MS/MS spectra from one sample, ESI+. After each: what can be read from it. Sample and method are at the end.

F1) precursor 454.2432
strong (>30%): 419.208 359.185 [C21H27O5+] 405.195 437.223 373.204 387.181 341.175 [C21H25O4+] 327.158 [C20H23O4+] 401.191 345.169 [C20H25O5+] 299.164 369.169 [C22H25O5+] 313.179 [C20H25O3+] 281.153 271.132 157.101 [C12H13+] 119.085 [C9H11+]
medium (5-30%): 107.086 [C8H11+] 121.101 [C9H13+] 215.107 [C14H15O2+] 109.101 [C8H13+] 377.195 [C21H29O6+] 95.049 [C6H7O+] 447.346 159.117 [C12H15+] 161.096 [C11H13O+] 175.112 [C12H15O+] 391.212 [C22H31O6+] 109.065 [C7H9O+] 93.070 [C7H9+] 359.149 [C20H23O6+] 213.127 [C15H17O+] 191.106 [C12H15O2+] 239.143 [C17H19O+] 137.096 [C9H13O+] 95.085 [C7H11+]
Result: C23H36NO8+; most likely C23H32O8 as [M+NH4]+. No structure assigned. Class: Prenol lipids. Eluted at 8.3 min.

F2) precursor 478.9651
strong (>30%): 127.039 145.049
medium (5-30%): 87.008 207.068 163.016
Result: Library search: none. No formula scored well. Small ions: 145.049 C6H9O4+, 127.039 C6H7O3+, 87.008 C3H3O3+. Eluted at 8.3 min.

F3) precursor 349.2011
strong (>30%): 349.203 [C20H29O5+ precursor] 331.190 [C20H27O4+] 271.167 271.135 331.153 317.175 [C19H25O4+] 299.164 [C19H23O3+] 257.154 [C17H21O2+] 183.117 [C14H15+] 243.137 [C16H19O2+] 229.123 [C15H17O2+] 107.086 [C8H11+] 171.117 [C13H15+] 119.085 [C9H11+] 289.179 [C18H25O3+] 285.184 [C19H25O2+] 303.158 [C18H23O4+] 211.112 289.143 [C17H21O4+] 211.147 [C16H19+] 145.101 [C11H13+] 313.180 [C20H25O3+] 187.112 [C13H15O+] 285.148 [C18H21O3+] 159.117 [C12H15+] 185.132 [C14H17+] 133.101 [C10H13+] 197.132 [C15H17+] 131.085 [C10H11+] 317.139 173.096 [C12H13O+] 191.107 [C12H15O2+] 151.075 [C9H11O2+] 225.127 147.080 [C10H11O+] 109.065 [C7H9O+]
Result: C20H29O5+; most likely C20H28O5 as [M+H]+. No structure assigned. Eluted at 8.1 min.

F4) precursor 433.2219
strong (>30%): 433.227 415.214 119.086 [C9H11+] 107.085 [C8H11+] 171.117 [C13H15+] 149.096 [C10H13O+] 133.101 [C10H13+] 109.065 [C7H9O+] 81.070 [C6H9+] 145.101 [C11H13+] 95.049 [C6H7O+] 201.090 [C13H13O2+] 95.086 [C7H11+] 105.070 [C8H9+] 93.070 [C7H9+] 159.117 [C12H15+] 161.096 [C11H13O+] 355.189 337.179 [C22H25O3+] 195.117 [C15H15+] 309.185 [C21H25O2+] 177.091 [C11H13O2+] 109.101 [C8H13+] 175.111 [C12H15O+] 173.096 [C12H13O+] 323.163 121.101 [C9H13+] 295.169 [C20H23O2+] 189.091 [C12H13O2+] 187.112 [C13H15O+] 147.080 [C10H11O+] 123.080 [C8H11O+] 253.122 [C17H17O2+] 317.137 201.127 [C14H17O+] 199.112 [C14H15O+]
Result: Best ion formula, uncertain: C24H33O7+. Eluted at 8.2 min.

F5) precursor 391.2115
strong (>30%): 149.023 [C8H5O3+] 391.213 [C22H31O6+ precursor]
medium (5-30%): 313.179 [C20H25O3+] 373.206 133.101 [C10H13+] 267.138 341.174 [C21H25O4+] 107.085 [C8H11+] 109.064 [C7H9O+] 313.143 [C19H21O4+] 119.086 [C9H11+] 225.128 [C16H17O+] 183.117 [C14H15+] 123.080 [C8H11O+] 373.164 105.070 [C8H9+] 327.194 359.147 157.101 [C12H13+] 299.164 [C19H23O3+] 281.152 345.207 [C21H29O4+] 299.127 295.168 [C20H23O2+] 95.086 [C7H11+] 109.102 [C8H13+] 239.143 [C17H19O+] 257.117 [C16H17O3+] 211.111 [C15H15O+] 199.112 [C14H15O+] 189.091 [C12H13O2+] 169.101 [C13H13+] 359.186 239.107 229.123 [C15H17O2+] 171.117 [C13H15+]
Result: C22H31O6+; most likely C22H30O6 as [M+H]+. No structure assigned. Eluted at 8.4 min.
Chance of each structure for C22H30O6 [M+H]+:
  Neoquassin, COC1=CC(C)C2CC3OC(O)CC4C(C)=C(OC)C(=O)C(C2(C)C1=O)C34C 0.47
  other 0.53

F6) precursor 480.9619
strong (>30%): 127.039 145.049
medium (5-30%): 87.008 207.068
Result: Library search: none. No formula scored well. Small ions: 145.049 C6H9O4+, 127.039 C6H7O3+, 87.008 C3H3O3+. Eluted at 8.3 min.

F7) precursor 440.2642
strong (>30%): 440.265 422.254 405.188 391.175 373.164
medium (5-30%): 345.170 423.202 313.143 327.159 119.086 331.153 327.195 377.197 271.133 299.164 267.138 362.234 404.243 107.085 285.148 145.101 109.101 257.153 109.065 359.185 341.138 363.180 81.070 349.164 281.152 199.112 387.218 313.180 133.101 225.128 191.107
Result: Best ion formula, uncertain: C23H38NO7+. This ion alone may not settle the call. Eluted at 8.3 min.

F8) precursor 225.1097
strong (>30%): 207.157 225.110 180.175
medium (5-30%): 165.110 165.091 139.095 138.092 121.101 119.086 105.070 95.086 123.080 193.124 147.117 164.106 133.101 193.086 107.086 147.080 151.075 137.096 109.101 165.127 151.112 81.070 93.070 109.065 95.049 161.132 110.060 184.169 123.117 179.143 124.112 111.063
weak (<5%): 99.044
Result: Best ion formula, uncertain: C10H18NaO4+. Eluted at 8.2 min.

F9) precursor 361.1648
strong (>30%): 361.163 [C20H25O6+ precursor] 343.191 301.143 [C18H21O4+]
medium (5-30%): 283.133 [C18H19O3+] 171.117 [C13H15+] 343.153 [C20H23O5+] 241.123 [C16H17O2+] 255.138 [C17H19O2+] 283.169 [C19H23O2+] 119.085 [C9H11+] 269.153 [C18H21O2+] 157.101 [C12H13+] 199.112 [C14H15O+] 145.101 [C11H13+] 133.101 [C10H13+] 213.127 [C15H17O+] 329.171 297.179 329.139 [C19H21O5+] 315.159 [C19H23O4+] 311.127 [C19H19O4+] 187.112 [C13H15O+] 301.179 227.107 [C15H15O2+] 255.175 [C18H23O+] 159.117 [C12H15+] 121.065 [C8H9O+] 135.080 [C9H11O+] 195.117 [C15H15+] 197.133 [C15H17+] 185.133 [C14H17+] 297.120 107.085 [C8H11+] 209.132 [C16H17+] 169.101 [C13H13+] 161.096 [C11H13O+]
Result: Ion formula C20H25O6+; adduct and structure open. Eluted at 7.9 min.

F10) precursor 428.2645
strong (>30%): 165.091 [C10H13O2+] 197.117 [C11H17O3+]
medium (5-30%): 95.049 [C6H7O+] 109.065 [C7H9O+] 83.049 [C5H7O+] 157.086 [C8H13O3+] 95.085 [C7H11+] 107.086 [C8H11+] 123.080 [C8H11O+] 393.189 379.176 125.060 [C7H9O2+] 333.170 [C19H25O5+] 133.101 [C10H13+] 161.096 [C11H13O+] 140.107 [C8H14NO+] 361.165 214.144 [C11H20NO3+] 189.091 [C12H13O2+] 137.096 [C9H13O+] 301.143 221.117 [C13H17O3+] 285.184 [C19H25O2+] 139.111 [C9H15O+] 315.158 [C19H23O4+] 121.101 [C9H13+] 93.070 [C7H9+] 283.133 163.111 [C11H15O+] 254.175 [C14H24NO3+] 179.144 [C12H19O+] 317.210 [C20H29O3+] 273.149 97.065 [C6H9O+] 411.207 329.138
Result: C22H38NO7+; most likely C22H37NO7 as [M+H]+. No structure assigned. Eluted at 8.5 min.

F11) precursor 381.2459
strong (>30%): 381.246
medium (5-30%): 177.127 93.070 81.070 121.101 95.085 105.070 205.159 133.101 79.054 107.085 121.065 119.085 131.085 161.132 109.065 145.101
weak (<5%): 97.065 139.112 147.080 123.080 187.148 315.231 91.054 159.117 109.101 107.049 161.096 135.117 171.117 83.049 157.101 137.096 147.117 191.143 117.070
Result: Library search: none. Ranked ion formulas (unconfirmed): C22H37O3S+ (100% of fragment height). If C22H37O3S+: fragment formulas: 315.231 C21H31O2+, 205.159 C14H21O+, 191.143 C13H19O+, 187.148 C14H19+, 177.127 C12H17O+, 171.117 C13H15+, 161.132 C12H17+, 161.096 C11H13O+, 159.117 C12H15+, 157.101 C12H13+, 147.117 C11H15+, 147.080 C10H11O+, 145.101 C11H13+, 139.112 C9H15O+, 137.096 C9H13O+, 135.117 C10H15+, 133.101 C10H13+, 131.085 C10H11+, 123.080 C8H11O+, 121.101 C9H13+, 121.065 C8H9O+, 119.085 C9H11+, 117.070 C9H9+, 109.101 C8H13+, 109.065 C7H9O+, 107.085 C8H11+, 107.049 C7H7O+, 105.070 C8H9+, 97.065 C6H9O+, 95.085 C7H11+, 93.070 C7H9+, 91.054 C7H7+, 83.049 C5H7O+, 81.070 C6H9+, 79.054 C6H7+. Eluted at 8.2 min.

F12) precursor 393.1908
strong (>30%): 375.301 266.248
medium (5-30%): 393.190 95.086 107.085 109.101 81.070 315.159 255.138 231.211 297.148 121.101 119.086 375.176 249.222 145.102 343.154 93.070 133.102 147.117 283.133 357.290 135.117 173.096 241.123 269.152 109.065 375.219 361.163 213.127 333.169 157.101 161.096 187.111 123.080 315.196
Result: Best ion formula, uncertain: C21H29O7+. Much of the strong signal is not assigned to this ion. Eluted at 8.5 min.

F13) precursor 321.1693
strong (>30%): 321.169 [C18H25O5+ precursor] 303.195 243.138 [C16H19O2+] 303.158 [C18H23O4+] 261.148 [C16H21O3+] 159.117 [C12H15+] 275.164 [C17H23O3+] 201.127 [C14H17O+] 289.141 173.132 [C13H17+] 83.049 [C5H7O+] 171.117 [C13H15+] 145.101 [C11H13+] 187.112 [C13H15O+] 215.143 [C15H19O+] 229.123 [C15H17O2+] 119.085 [C9H11+] 107.085 [C8H11+] 215.108 183.117 [C14H15+] 175.112 [C12H15O+] 243.101 [C15H15O3+] 157.101 [C12H13+] 257.153 [C17H21O2+] 133.101 [C10H13+] 201.090 [C13H13O2+]
medium (5-30%): 247.133 [C15H19O3+] 285.184 271.133 [C17H19O3+] 135.080 [C9H11O+] 173.096 [C12H13O+] 131.085 [C10H11+] 229.159 [C16H21O+] 149.096 [C10H13O+] 159.081 [C11H11O+] 95.085 [C7H11+]
Result: C18H25O5+; most likely C18H24O5 as [M+H]+. No structure assigned. Eluted at 8.3 min.

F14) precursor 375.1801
strong (>30%): 375.179 [C21H27O6+ precursor]
medium (5-30%): 357.167 269.154 [C18H21O2+] 357.207 315.159 [C19H23O4+] 297.148 [C19H21O3+] 255.139 [C17H19O2+] 145.101 [C11H13+] 343.151 171.117 [C13H15+] 133.101 [C10H13+] 213.127 [C15H17O+] 283.169 [C19H23O2+] 81.070 [C6H9+] 119.086 [C9H11+] 283.133 [C18H19O3+] 297.184 [C20H25O2+] 329.174 [C20H25O4+] 237.127 [C17H17O+] 223.148 [C17H19+] 241.122 [C16H17O2+] 159.117 [C12H15+] 325.144 [C20H21O4+] 325.180 187.111 [C13H15O+] 157.101 [C12H13+] 159.080 [C11H11O+] 107.086 [C8H11+] 311.202 301.143 [C18H21O4+] 339.195 251.143 [C18H19O+] 199.112 [C14H15O+] 223.112 [C16H15O+] 311.165 [C20H23O3+] 209.132 [C16H17+]
Result: Ion formula C21H27O6+; adduct and structure open. Eluted at 8.5 min.

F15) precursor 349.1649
strong (>30%): 349.165 [C19H25O6+ precursor] 331.191 229.123 [C15H17O2+] 243.137 [C16H19O2+] 271.134 [C17H19O3+] 271.167 257.154 [C17H21O2+] 313.179 157.101 [C12H13+] 197.132 [C15H17+] 215.107 [C14H15O2+] 331.154 [C19H23O5+] 159.117 [C12H15+] 285.149 [C18H21O3+] 285.184 183.117 [C14H15+] 289.143 [C17H21O4+] 225.128 [C16H17O+] 145.101 [C11H13+] 173.096 [C12H13O+] 119.085 [C9H11+] 151.075 [C9H11O2+] 107.085 [C8H11+] 257.116 [C16H17O3+] 211.112 [C15H15O+] 201.128 [C14H17O+] 171.117 [C13H15+] 299.164 105.070 [C8H9+] 317.142 303.159 [C18H23O4+] 203.106 [C13H15O2+] 133.101 [C10H13+] 187.112 [C13H15O+] 169.101 [C13H13+] 161.096 [C11H13O+]
Result: Ion formula C19H25O6+; adduct and structure open. Eluted at 8.0 min.

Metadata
Source given for the study: environmental samples
MS platform: Q Exactive
Preparation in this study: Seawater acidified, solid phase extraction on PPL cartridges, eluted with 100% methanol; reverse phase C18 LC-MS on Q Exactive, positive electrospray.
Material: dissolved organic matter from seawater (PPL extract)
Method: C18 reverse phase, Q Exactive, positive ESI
Extract: solid phase extraction (PPL), methanol
Data set: Lab ETNP 2017 and 2018
